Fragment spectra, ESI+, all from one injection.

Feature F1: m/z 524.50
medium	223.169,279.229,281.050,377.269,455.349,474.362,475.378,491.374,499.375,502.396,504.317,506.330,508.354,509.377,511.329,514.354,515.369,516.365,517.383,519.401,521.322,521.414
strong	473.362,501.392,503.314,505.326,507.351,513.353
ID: Likely siloxane background ion. This scan alone may not settle the call. Eluted at 20.9 min.

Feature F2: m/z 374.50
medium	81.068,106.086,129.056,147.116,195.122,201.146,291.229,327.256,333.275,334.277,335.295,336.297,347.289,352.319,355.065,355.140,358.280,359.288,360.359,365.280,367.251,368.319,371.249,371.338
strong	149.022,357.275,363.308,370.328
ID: Likely siloxane background ion. This scan alone may not settle the call. Eluted at 20.9 min.

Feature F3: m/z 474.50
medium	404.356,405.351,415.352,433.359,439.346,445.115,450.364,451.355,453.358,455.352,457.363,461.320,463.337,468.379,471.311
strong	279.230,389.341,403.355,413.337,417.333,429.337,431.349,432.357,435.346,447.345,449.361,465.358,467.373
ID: Likely siloxane background ion. This scan alone may not settle the call. Eluted at 20.9 min.

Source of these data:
Species: Homo sapiens
Acquired on: TripleTOF 5600+
This injection: clinical group: NASH with hepatocellular carcinoma; method: SWATH positive mode; material: serum
Study: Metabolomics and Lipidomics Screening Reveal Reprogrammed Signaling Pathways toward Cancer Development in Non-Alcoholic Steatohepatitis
Tags: NASH, HCC, Cancer, Metabolomics
